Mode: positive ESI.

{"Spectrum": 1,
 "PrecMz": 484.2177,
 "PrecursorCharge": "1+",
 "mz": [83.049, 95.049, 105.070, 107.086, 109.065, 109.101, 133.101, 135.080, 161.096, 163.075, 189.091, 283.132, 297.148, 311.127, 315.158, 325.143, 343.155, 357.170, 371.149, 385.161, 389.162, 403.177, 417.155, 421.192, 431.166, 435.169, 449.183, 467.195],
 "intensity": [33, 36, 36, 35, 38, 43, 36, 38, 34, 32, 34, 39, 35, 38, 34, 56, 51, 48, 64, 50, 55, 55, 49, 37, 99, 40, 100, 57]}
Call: C23H34NO10+; most likely C23H30O10 as [M+NH4]+. No structure assigned. RT 6.0 min.
Peak formulas, by exact mass: 417.155: C22H25O8+; 371.149: C21H23O6+; 357.170: C21H25O5+; 343.155: C20H23O5+; 325.143: C20H21O4+; 315.158: C19H23O4+; 189.091: C12H13O2+; 163.075: C10H11O2+; 161.096: C11H13O+; 109.101: C8H13+; 109.065: C7H9O+; 107.086: C8H11+; 105.070: C8H9+; 95.049: C6H7O+; 83.049: C5H7O+

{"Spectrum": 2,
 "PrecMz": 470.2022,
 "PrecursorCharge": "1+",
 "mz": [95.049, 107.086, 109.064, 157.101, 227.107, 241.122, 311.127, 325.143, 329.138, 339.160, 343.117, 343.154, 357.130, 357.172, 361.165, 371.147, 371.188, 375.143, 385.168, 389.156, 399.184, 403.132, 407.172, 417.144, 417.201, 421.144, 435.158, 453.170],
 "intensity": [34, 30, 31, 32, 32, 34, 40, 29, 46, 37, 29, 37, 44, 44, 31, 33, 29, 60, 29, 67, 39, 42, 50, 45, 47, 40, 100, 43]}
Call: Ion formula C22H32NO10+; adduct and structure open. RT 6.0 min.
Peak formulas, by exact mass: 417.201: C19H31NO9+•; 407.172: C21H27O8+; 375.143: C20H23O7+; 361.165: C20H25O6+; 343.154: C20H23O5+; 343.117: C19H19O6+; 339.160: C21H23O4+; 329.138: C19H21O5+; 325.143: C20H21O4+; 311.127: C19H19O4+; 241.122: C16H17O2+; 227.107: C15H15O2+; 109.064: C7H9O+; 107.086: C8H11+; 95.049: C6H7O+

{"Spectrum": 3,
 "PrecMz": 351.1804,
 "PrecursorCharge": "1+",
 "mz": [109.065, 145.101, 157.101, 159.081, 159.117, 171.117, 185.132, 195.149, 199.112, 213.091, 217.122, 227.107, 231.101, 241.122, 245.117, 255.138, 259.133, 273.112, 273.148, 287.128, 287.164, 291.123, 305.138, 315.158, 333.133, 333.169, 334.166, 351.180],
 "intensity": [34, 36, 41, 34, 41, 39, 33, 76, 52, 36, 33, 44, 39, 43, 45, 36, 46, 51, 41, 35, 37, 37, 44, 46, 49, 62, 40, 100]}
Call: Tentative composition C19H27O6+. RT 6.0 min.
Ranked candidates: C=C1C(=O)OC2CC(C)C3C(O)CC(=O)C3(C)C(OC(=O)C(C)C)C12 as [M+H]+: 15%; diversifolin, C=C1C(=O)OC2C=C(C)C3(O)CCC(C)(CC(OC(=O)C(C)C)C12)O3 as [M+H]+: 6%; 2alpha-Hydroxytirotundin, C=C1C(=O)OC2CC(C)C3(O)OC(C)(CC(OC(=O)C(C)C)C12)CC3O as [M+H-H2O]+: 6%; other: 73%
Peak formulas, by exact mass: 351.180: C19H27O6+ (precursor); 333.169: C19H25O5+; 315.158: C19H23O4+; 305.138: C17H21O5+; 291.123: C16H19O5+; 287.164: C18H23O3+; 287.128: C17H19O4+; 273.148: C17H21O3+; 273.112: C16H17O4+; 259.133: C16H19O3+; 255.138: C17H19O2+; 245.117: C15H17O3+; 241.122: C16H17O2+; 231.101: C14H15O3+; 217.122: C14H17O2+; 199.112: C14H15O+; 185.132: C14H17+; 171.117: C13H15+; 159.117: C12H15+; 159.081: C11H11O+; 109.065: C7H9O+

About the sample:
Source given for the study: environmental samples
MS platform: Q Exactive
Material: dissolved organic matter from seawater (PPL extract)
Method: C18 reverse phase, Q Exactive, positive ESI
Extract: solid phase extraction (PPL), methanol
Title: Lab ETNP 2017 and 2018
Repository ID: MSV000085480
